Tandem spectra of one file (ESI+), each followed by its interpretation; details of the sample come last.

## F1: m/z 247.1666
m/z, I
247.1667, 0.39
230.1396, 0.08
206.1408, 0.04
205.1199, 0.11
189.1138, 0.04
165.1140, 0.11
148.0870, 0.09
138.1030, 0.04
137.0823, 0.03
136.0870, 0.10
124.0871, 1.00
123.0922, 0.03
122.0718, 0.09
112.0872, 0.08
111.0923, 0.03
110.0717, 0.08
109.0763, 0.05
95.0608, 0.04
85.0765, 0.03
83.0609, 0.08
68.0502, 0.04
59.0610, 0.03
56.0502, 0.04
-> Best ion formula, uncertain: C12H19N6+. Estimated probability 0.89. Retention 11.9 min.
Peak formulas, by exact mass: 83.0609: C4H7N2+; 109.0763: C6H9N2+; 110.0717: C5H8N3+; 112.0872: C5H10N3+; 122.0718: C6H8N3+; 124.0871: C6H10N3+; 136.0870: C7H10N3+; 148.0870: C8H10N3+; 165.1140: C8H13N4+; 189.1138: C10H13N4+; 205.1199: C9H13N6+; 206.1408: C10H16N5+; 230.1396: C12H16N5+; 247.1667: precursor

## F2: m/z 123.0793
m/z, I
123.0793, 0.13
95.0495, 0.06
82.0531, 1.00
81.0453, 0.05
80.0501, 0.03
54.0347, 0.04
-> Small ions: 95.0495 C6H7O+, 81.0453 C4H5N2+. Retention 11.3 min.

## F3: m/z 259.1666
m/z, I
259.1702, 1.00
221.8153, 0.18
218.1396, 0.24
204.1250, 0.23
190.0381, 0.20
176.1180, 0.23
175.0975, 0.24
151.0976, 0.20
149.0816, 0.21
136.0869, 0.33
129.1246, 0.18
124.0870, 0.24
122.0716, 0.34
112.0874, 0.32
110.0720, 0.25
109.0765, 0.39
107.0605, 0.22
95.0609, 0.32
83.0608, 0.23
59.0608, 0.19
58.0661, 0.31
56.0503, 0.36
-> Best ion formula, uncertain: C13H19N6+. Estimated probability 0.57. Retention 11.4 min.
Peak formulas, by exact mass: 56.0503: C3H6N+; 58.0661: C3H8N+; 59.0608: C2H7N2+; 83.0608: C4H7N2+; 95.0609: C5H7N2+; 107.0605: C6H7N2+; 109.0765: C6H9N2+; 110.0720: C5H8N3+; 112.0874: C5H10N3+; 122.0716: C6H8N3+; 124.0870: C6H10N3+; 136.0869: C7H10N3+; 149.0816: C7H9N4+; 151.0976: C7H11N4+; 175.0975: C9H11N4+; 176.1180: C10H14N3+; 204.1250: C10H14N5+; 218.1396: C11H16N5+; 259.1702: precursor

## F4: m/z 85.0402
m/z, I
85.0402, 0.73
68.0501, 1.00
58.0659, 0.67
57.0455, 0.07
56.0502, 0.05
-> Best ion formula, uncertain: C3H5N2O+. A better scan would help confirm this. Retention 11.5 min.

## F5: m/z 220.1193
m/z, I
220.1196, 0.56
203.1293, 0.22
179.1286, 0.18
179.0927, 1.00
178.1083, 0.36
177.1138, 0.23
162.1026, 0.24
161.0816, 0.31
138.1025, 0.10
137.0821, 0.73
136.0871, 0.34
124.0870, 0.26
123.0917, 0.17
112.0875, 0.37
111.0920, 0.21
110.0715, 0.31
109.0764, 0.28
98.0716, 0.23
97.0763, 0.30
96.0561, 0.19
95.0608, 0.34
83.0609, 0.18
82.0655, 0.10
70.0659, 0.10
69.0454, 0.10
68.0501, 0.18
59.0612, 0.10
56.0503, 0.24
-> Best ion formula, uncertain: C10H14N5O+. Estimated probability 0.69. Retention 11.3 min.
Peak formulas, by exact mass: 56.0503: C3H6N+; 59.0612: C2H7N2+; 68.0501: C4H6N+; 69.0454: C3H5N2+; 70.0659: C4H8N+; 82.0655: C5H8N+; 83.0609: C4H7N2+; 95.0608: C5H7N2+; 96.0561: C4H6N3+; 97.0763: C5H9N2+; 98.0716: C4H8N3+; 109.0764: C6H9N2+; 110.0715: C5H8N3+; 111.0920: C6H11N2+; 112.0875: C5H10N3+; 123.0917: C7H11N2+; 124.0870: C6H10N3+; 136.0871: C7H10N3+; 137.0821: C6H9N4+; 138.1025: C7H12N3+; 162.1026: C9H12N3+; 178.1083: C8H12N5+; 179.0927: C8H11N4O+; 220.1196: precursor

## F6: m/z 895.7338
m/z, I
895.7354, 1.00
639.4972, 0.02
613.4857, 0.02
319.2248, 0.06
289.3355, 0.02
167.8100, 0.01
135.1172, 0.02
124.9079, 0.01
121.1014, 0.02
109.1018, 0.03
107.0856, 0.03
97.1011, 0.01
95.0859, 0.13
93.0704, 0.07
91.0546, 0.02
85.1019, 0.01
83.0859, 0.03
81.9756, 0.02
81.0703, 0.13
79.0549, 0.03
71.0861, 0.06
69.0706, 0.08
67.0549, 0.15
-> Best ion formula, uncertain: C55H100NaO7+. Retention 11.7 min.
Peak formulas, by exact mass: 67.0549: C5H7+; 69.0706: C5H9+; 71.0861: C5H11+; 79.0549: C6H7+; 81.0703: C6H9+; 83.0859: C6H11+; 85.1019: C6H13+; 91.0546: C7H7+; 93.0704: C7H9+; 95.0859: C7H11+; 97.1011: C7H13+; 107.0856: C8H11+; 109.1018: C8H13+; 121.1014: C9H13+; 135.1172: C10H15+; 319.2248: C18H32NaO3+; 613.4857: C39H65O5+; 639.4972: C39H68NaO5+; 895.7354: precursor

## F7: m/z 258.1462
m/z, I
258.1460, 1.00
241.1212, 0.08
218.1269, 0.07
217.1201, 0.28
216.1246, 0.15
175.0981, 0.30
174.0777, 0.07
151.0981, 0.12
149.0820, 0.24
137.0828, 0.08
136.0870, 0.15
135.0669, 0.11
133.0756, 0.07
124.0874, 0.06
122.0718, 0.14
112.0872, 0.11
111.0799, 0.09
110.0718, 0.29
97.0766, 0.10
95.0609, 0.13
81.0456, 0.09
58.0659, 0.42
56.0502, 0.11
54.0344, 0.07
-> Best ion formula, uncertain: C12H16N7+. Estimated probability 0.53. Retention 11.7 min.
Peak formulas, by exact mass: 54.0344: C3H4N+; 56.0502: C3H6N+; 58.0659: C3H8N+; 81.0456: C4H5N2+; 95.0609: C5H7N2+; 97.0766: C5H9N2+; 110.0718: C5H8N3+; 112.0872: C5H10N3+; 122.0718: C6H8N3+; 124.0874: C6H10N3+; 133.0756: C8H9N2+; 135.0669: C6H7N4+; 136.0870: C7H10N3+; 137.0828: C6H9N4+; 149.0820: C7H9N4+; 151.0981: C7H11N4+; 174.0777: C8H8N5+; 175.0981: C9H11N4+; 216.1246: C11H14N5+; 217.1201: C10H13N6+; 218.1269: C10H14N6+•; 241.1212: C12H13N6+; 258.1460: precursor

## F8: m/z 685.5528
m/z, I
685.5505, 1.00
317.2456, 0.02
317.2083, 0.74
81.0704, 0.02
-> Tentative formulas, best first: C42H73N2O5+ (score 0.17, explains 91%). Retention 11.3 min.

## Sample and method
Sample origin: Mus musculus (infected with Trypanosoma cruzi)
MS platform: Q Exactive
Preparation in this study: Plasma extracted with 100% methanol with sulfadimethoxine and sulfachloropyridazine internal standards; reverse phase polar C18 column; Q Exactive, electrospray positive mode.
Material: blood plasma
Extract: methanol (100%)
Run type: standard
Method: polar C18, positive mode, Q Exactive
Project: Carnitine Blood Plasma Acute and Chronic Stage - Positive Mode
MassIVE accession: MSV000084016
